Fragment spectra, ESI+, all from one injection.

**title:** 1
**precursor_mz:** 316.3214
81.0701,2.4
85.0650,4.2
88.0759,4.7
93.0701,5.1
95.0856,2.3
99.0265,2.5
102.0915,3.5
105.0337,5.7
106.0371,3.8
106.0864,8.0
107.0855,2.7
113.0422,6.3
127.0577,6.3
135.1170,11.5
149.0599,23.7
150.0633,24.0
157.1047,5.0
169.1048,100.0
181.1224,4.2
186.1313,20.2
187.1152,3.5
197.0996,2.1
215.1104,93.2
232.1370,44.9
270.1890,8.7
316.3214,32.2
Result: C19H42NO2+; most likely C19H38O2 as [M+NH4]+. No structure assigned. Much of the strong signal is not assigned to this ion. tR 9.9 min.

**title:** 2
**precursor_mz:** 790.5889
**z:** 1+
95.9703,5.8
107.0857,7.6 (C8H11+)
110.8523,5.8
115.0754,24.9 (C6H11O2+)
117.0911,100.0 (C6H13O2+)
169.0984,5.7
175.1330,33.5 (C9H19O3+)
184.0741,7.1
233.1746,15.0 (C12H25O4+)
296.3697,6.8
397.2122,6.8
694.5568,7.8
Result: [M+NH4]+ of C39H80O14, probably CC(O)COC(C)COC(C)COC(C)COC(C)COC(C)COC(C)COC(C)COC(C)COC(C)COC(C)COC(C)COC(C)CO. Likely class: Organooxygen compounds. tR 10.2 min.
Structure candidates for C39H80O14 [M+NH4]+, most likely first: CC(O)COC(C)COC(C)COC(C)COC(C)COC(C)COC(C)COC(C)COC(C)COC(C)COC(C)COC(C)COC(C)CO, p=0.73 | something else, p=0.27

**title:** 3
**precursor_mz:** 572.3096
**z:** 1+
79.0542,6.7 (C6H7+)
81.0701,32.0 (C6H9+)
83.0859,22.9 (C6H11+)
85.0651,9.9 (C5H9O+)
89.0596,12.8 (C4H9O2+)
91.0544,6.4 (C7H7+)
91.8700,7.0
93.0701,16.5 (C7H9+)
95.0854,27.3 (C7H11+)
97.0647,8.5 (C6H9O+)
97.1013,20.9 (C7H13+)
99.0446,8.0 (C5H7O2+)
105.0700,10.6 (C8H9+)
107.0858,14.7 (C8H11+)
109.1016,18.4 (C8H13+)
111.1171,7.7 (C8H15+)
121.1014,41.3 (C9H13+)
123.1168,21.6 (C9H15+)
133.0860,13.0 (C6H13O3+)
133.1016,8.1 (C10H13+)
135.1167,30.8 (C10H15+)
137.1326,17.1 (C10H17+)
145.1015,6.3 (C11H13+)
147.8697,5.9
149.1328,16.4 (C11H17+)
157.1005,6.2 (C12H13+)
163.1482,6.6 (C12H19+)
177.0914,5.8 (C11H13O2+)
219.2109,59.9 (C16H27+)
237.2216,100.0 (C16H29O+)
255.2320,17.6 (C16H31O2+)
311.2581,84.9 (C19H35O3+)
329.2679,33.2 (C19H37O4+)
445.2348,8.4
537.2791,10.5
540.3384,10.0 (C25H50NO11+ loss of S)
Result: Likely the lipid SQMG 16:1 (C25H46O11S, [M+NH4]+). tR 10.0 min.

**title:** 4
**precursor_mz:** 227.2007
79.0545,4.9 (C6H7+)
81.0701,22.1 (C6H9+)
83.0858,14.2 (C6H11+)
85.0649,2.9 (C5H9O+)
90.9768,6.6
91.0544,1.8
93.0700,15.1 (C7H9+)
95.0856,50.3 (C7H11+)
97.1014,9.5 (C7H13+)
99.0805,2.0
105.0701,1.3
107.0856,13.5 (C8H11+)
109.1013,48.5 (C8H13+)
111.0807,1.8
111.1171,2.2 (C8H15+)
113.0962,4.3 (C7H13O+)
121.1012,13.1 (C9H13+)
123.1169,6.4 (C9H15+)
127.1120,2.5 (C8H15O+)
135.1169,21.0
143.0854,1.9
147.0802,1.3
149.1328,12.0 (C11H17+ loss of C3H10O2)
151.1483,3.2 (C11H19+ loss of C3H8O2)
157.1011,1.5
163.1482,1.4
171.1167,1.2
181.1017,2.0
183.1167,1.4
185.0958,1.7
185.1324,1.4
186.1853,4.2
191.1794,9.4 (C14H23+ loss of 2 H2O)
209.0976,3.5
209.1328,1.8
227.2008,100.0 (precursor)
Result: C14H27O2+; most likely C14H26O2 as [M+H]+. No structure assigned. tR 10.0 min.
Structure candidates for C14H26O2 [M+H]+, most likely first: 14-hydroxytetradec-9-en-2-one, CC(=O)CCCCCCC=CCCCCO, p=0.26 | something else, p=0.74

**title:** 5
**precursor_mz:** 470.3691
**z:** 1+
85.1014,20.5 (C6H13+)
87.0443,3.2
89.0599,100.0 (C4H9O2+)
107.0704,2.3
107.0856,2.1
115.0756,2.6
117.0913,6.4 (C6H13O2+)
127.1484,4.0 (C9H19+)
130.0864,2.0
133.0861,57.5 (C6H13O3+)
151.1119,7.6 (C10H15O+)
171.1744,4.5 (C11H23O+)
177.1124,16.5 (C8H17O4+)
179.1069,10.6 (C11H15O2+)
215.2012,7.8 (C13H27O2+)
221.1385,2.6
233.1536,2.3
239.1483,2.9
259.2271,5.1
327.2021,7.9 (C14H31O8+)
453.3426,13.2 (C23H49O8+ loss of NH3)
Result: [M+NH4]+ of C23H48O8; best candidate, uncertain: CCCCCCCCCOCCOCCOCCOCCOCCOCCOCCO. tR 10.0 min.
Structure candidates for C23H48O8 [M+NH4]+, most likely first: CCCCCCCCCOCCOCCOCCOCCOCCOCCOCCO, p=0.61 | something else, p=0.39

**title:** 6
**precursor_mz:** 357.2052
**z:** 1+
81.0701,10.0 (C6H9+)
93.0701,7.1 (C7H9+)
95.0856,13.1 (C7H11+)
99.0442,26.4 (C5H7O2+)
105.0701,6.2 (C8H9+)
107.0857,11.3 (C8H11+)
109.0647,6.7 (C7H9O+)
109.1013,7.7 (C8H13+)
119.0858,8.0 (C9H11+)
121.1010,12.6 (C9H13+)
131.0700,12.7 (C6H11O3+)
133.1011,10.6 (C10H13+)
135.0807,5.1 (C9H11O+)
135.1172,9.8 (C10H15+)
137.1325,5.2 (C10H17+)
143.0858,4.9 (C11H11+)
145.1016,7.5 (C11H13+)
147.1168,6.8 (C11H15+)
157.1013,5.9 (C12H13+)
161.1326,7.9 (C12H17+)
171.1172,6.7 (C13H15+)
173.0961,6.3 (C12H13O+)
173.1329,6.2 (C13H17+)
191.1799,7.9 (C14H23+)
197.1325,6.3 (C15H17+)
209.1330,7.6
282.2793,11.1
283.1342,4.8
289.2162,6.6 (C19H29O2+ loss of CHNaO2)
297.1859,7.7 (C20H25O2+ loss of H5NaO2)
311.2013,6.7
313.2141,100.0 (C19H30NaO2+ loss of CO2)
316.1990,5.3
325.1812,5.0
339.1963,6.7
357.2052,74.6 (precursor)
Result: Tentative composition C20H30NaO4+. A better scan would help confirm this. tR 10.2 min.

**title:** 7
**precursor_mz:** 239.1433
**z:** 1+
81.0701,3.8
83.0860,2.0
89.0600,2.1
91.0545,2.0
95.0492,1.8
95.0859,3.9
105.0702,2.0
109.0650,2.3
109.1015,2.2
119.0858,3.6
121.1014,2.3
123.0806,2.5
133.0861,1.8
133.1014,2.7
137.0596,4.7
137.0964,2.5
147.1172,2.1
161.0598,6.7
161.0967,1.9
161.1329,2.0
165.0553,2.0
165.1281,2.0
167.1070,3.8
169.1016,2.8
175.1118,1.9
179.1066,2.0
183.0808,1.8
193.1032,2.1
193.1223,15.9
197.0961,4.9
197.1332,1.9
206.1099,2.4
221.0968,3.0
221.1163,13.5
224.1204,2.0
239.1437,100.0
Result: Tentative composition C17H19O+. A better scan would help confirm this. tR 9.9 min.

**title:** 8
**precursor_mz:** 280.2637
81.0701,98.8 (C6H9+)
83.0857,48.8 (C6H11+)
91.0542,18.0 (C7H7+)
93.0699,29.6 (C7H9+)
95.0857,100.0 (C7H11+)
97.1014,49.6 (C7H13+)
100.0758,15.1 (C5H10NO+)
105.0702,19.5 (C8H9+)
107.0856,32.6 (C8H11+)
109.1013,77.4 (C8H13+)
119.0858,31.8 (C9H11+)
121.1015,40.8 (C9H13+)
123.1167,28.1 (C9H15+)
133.1015,32.4 (C10H13+)
135.1169,20.3 (C10H15+)
137.1326,14.7 (C10H17+)
146.1052,15.1
147.1170,29.3 (C11H15+)
149.0235,17.2
149.1326,17.7 (C11H17+)
150.0266,15.8
161.1327,18.3
163.1122,16.4
164.1154,23.3
165.1642,15.1 (C12H21+)
175.1484,19.5
188.1520,16.5
202.1668,20.0
219.0573,21.1
220.0604,36.5
220.1425,34.4
220.1782,40.7
245.2267,54.7 (C18H29+ loss of H2O + NH3)
248.1736,43.9
263.2375,54.1 (C18H31O+ loss of NH3)
280.2629,45.5 (precursor)
Result: Likely the lipid FA 18:2 amide (C18H33NO, [M+H]+). tR 10.2 min.

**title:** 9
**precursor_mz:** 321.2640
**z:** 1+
81.0702,8.4 (C6H9+)
85.1012,12.3 (C6H13+)
89.0599,63.2
93.0702,9.2 (C7H9+)
95.0859,12.2 (C7H11+)
97.0287,16.7 (C5H5O2+)
105.0704,7.9 (C8H9+)
107.0859,8.9 (C8H11+)
109.0651,7.5 (C7H9O+)
109.1016,10.0 (C8H13+)
119.0860,13.5 (C9H11+)
121.1012,10.1 (C9H13+)
123.0808,9.6 (C8H11O+)
133.0862,20.4
133.1016,11.4 (C10H13+)
135.0809,7.6 (C9H11O+)
135.1175,7.6 (C10H15+)
145.1017,10.1 (C11H13+)
147.1175,7.4 (C11H15+)
149.0966,7.9 (C10H13O+)
159.1171,11.2 (C12H15+)
161.0969,6.8
163.1124,7.6 (C11H15O+)
173.1329,9.3 (C13H17+)
175.1487,6.9 (C13H19+)
177.1283,7.0
191.1431,32.8
195.1230,9.3 (C8H19O5+)
219.1384,100.0
229.1231,7.7
243.1754,9.0
261.1868,9.0
271.1704,8.0
275.2018,7.0
289.1812,15.0
303.1972,16.2
Result: C17H37O5+; most likely C17H36O5 as [M+H]+. No structure assigned. A better scan would help confirm this. tR 10.1 min.
Structure candidates for C17H36O5 [M+H]+, most likely first: 2-[2-[2-(2-nonoxyethoxy)ethoxy]ethoxy]ethanol, CCCCCCCCCOCCOCCOCCOCCO, p=0.24 | something else, p=0.76

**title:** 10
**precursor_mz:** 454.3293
81.0702,2.3
86.0966,11.7 (C5H12N+)
95.0855,2.0
104.1071,100.0 (C5H14NO+)
107.0856,2.4
109.1012,2.1
119.0854,2.3
125.0000,6.6 (C2H6O4P+)
135.0806,2.1
157.1012,2.2
184.0737,11.9 (C5H15NO4P+)
299.2585,2.2
351.2328,5.3
369.2444,7.0
454.3291,12.4 (precursor)
Result: Likely the lipid LPC O-14:0 (C22H48NO6P, [M+H]+). tR 9.9 min.

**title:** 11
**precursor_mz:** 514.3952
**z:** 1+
81.0701,2.1
85.1014,19.0 (C6H13+)
87.0443,4.8 (C4H7O2+)
89.0599,100.0 (C4H9O2+)
95.0855,2.7
99.0444,2.1
105.0705,2.1
107.0857,2.5
109.0650,2.2
111.0807,2.0
117.0913,5.9 (C6H13O2+)
119.0853,3.4
133.0860,51.6 (C6H13O3+)
145.1017,2.5
171.1175,2.1
171.1744,3.6
177.1125,19.8 (C8H17O4+)
215.2008,8.5 (C13H27O2+)
221.1380,2.2
259.2276,4.1 (C15H31O3+)
283.1765,2.2
371.2283,4.1 (C16H35O9+)
497.3690,5.5 (C25H53O9+ loss of NH3)
Result: [M+NH4]+ of C25H52O9; best candidate, uncertain: CCCCCCCCCOCCOCCOCCOCCOCCOCCOCCOCCO. tR 10.0 min.
Structure candidates for C25H52O9 [M+NH4]+, most likely first: CCCCCCCCCOCCOCCOCCOCCOCCOCCOCCOCCO, p=0.64 | something else, p=0.36

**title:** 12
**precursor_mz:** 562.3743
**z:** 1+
81.0703,2.8
86.0968,3.3
95.0856,3.4
97.0648,2.9
97.1014,2.9
104.1071,100.0 (C5H14NO+)
105.0702,4.7 (C8H9+)
109.1015,4.7 (C8H13+)
121.1014,2.9
132.1018,17.9 (C6H14NO2+)
133.1012,5.3 (C10H13+)
147.1160,3.8
153.0926,2.8
159.1175,4.1 (C12H15+)
161.0971,3.0
163.1109,2.7
167.1076,2.6
169.1022,3.1
173.0936,2.9
175.1491,3.3
544.4028,3.8
562.3776,59.8 (precursor)
Result: Tentatively LDGCC 22:6, CCC=CCC=CCC=CCC=CCC=CCC=CCCC(=O)OCC(O)COC(OCC[N+](C)(C)C)C(=O)[O-] or a related isomer (C32H51NO7, [M+H]+). tR 10.1 min.
Structure candidates for C32H51NO7 [M+H]+, most likely first: LDGCC 22:6, CCC=CCC=CCC=CCC=CCC=CCC=CCCC(=O)OCC(O)COC(OCC[N+](C)(C)C)C(=O)[O-], p=0.64 | CCC=CCC=CCC=CCC=CCC=CCC=CCCC(=O)OC(CO)COC(OCC[N+](C)(C)C)C(=O)[O-] (in silico), p=0.03 | something else, p=0.33

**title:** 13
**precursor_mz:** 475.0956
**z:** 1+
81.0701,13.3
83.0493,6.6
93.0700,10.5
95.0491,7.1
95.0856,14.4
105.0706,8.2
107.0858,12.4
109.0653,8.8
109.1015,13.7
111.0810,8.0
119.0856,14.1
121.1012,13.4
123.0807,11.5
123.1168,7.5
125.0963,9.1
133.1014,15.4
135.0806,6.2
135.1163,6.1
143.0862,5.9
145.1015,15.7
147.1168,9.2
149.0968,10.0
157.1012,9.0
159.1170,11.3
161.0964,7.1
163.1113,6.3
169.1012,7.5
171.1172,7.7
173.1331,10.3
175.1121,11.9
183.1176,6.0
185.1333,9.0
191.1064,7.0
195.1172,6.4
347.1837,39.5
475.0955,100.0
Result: By mass alone: 173.1331 C13H17+, 171.1172 C13H15+, 169.1012 C13H13+, 159.1170 C12H15+, 157.1012 C12H13+, 149.0968 C10H13O+, 147.1168 C11H15+, 145.1015 C11H13+, 143.0862 C11H11+, 135.1163 C10H15+, 135.0806 C9H11O+, 133.1014 C10H13+, 125.0963 C8H13O+, 123.1168 C9H15+, 123.0807 C8H11O+, 121.1012 C9H13+, 119.0856 C9H11+, 111.0810 C7H11O+, 109.1015 C8H13+, 109.0653 C7H9O+, 107.0858 C8H11+, 105.0706 C8H9+, 95.0856 C7H11+, 95.0491 C6H7O+, 93.0700 C7H9+, 83.0493 C5H7O+, 81.0701 C6H9+. Formula: undetermined. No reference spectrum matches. tR 10.0 min.

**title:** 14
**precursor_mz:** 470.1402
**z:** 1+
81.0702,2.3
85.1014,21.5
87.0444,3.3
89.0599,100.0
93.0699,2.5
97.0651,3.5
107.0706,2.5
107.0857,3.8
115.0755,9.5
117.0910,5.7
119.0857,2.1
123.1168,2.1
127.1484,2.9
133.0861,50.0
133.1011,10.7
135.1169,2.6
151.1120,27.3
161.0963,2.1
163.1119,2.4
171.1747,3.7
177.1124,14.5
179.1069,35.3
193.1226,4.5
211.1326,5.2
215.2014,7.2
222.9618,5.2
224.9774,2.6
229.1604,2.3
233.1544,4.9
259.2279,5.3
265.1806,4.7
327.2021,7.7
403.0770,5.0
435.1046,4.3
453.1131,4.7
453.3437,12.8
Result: By mass alone: 151.1120 C10H15O+, 133.1011 C10H13+, 133.0861 C6H13O3+, 117.0910 C6H13O2+, 115.0755 C6H11O2+, 89.0599 C4H9O2+, 85.1014 C6H13+. Possible markers: 133.0861 (polyethylene glycol unit), 89.0599 (polyethylene glycol unit). Formula: undetermined. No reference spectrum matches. tR 10.0 min.

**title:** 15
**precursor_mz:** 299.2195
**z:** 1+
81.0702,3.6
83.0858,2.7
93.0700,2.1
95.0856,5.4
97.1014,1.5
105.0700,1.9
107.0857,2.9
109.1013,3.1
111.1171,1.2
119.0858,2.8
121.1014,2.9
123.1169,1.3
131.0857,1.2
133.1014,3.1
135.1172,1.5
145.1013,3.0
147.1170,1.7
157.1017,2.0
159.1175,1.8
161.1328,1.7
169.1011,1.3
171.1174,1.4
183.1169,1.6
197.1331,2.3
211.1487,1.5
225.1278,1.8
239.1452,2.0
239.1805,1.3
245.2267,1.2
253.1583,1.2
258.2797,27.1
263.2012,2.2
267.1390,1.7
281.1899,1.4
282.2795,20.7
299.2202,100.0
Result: Ion formula C15H32NaO4+; adduct and structure open. Another ion of the same compound would help confirm this. tR 10.1 min.

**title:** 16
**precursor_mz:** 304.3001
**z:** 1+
91.0543,46.0 (C7H7+)
212.2374,28.1 (C14H30N+ loss of C7H8)
304.3001,100.0 (precursor)
Result: Benzododecinium, CCCCCCCCCCCC[N+](C)(C)Cc1ccccc1 or a close isomer (C21H38N, [M]+). tR 10.1 min.
Structure candidates for C21H38N [M]+, most likely first: Benzododecinium, CCCCCCCCCCCC[N+](C)(C)Cc1ccccc1, p=0.97 | something else, p=0.03

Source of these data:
Source given for the study: environmental samples
Mass spectrometer: Q Exactive
Extract: solid phase extraction (PPL), methanol
Material: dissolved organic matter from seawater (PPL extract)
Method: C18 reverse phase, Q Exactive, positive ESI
Title: Lab ETNP 2017 and 2018
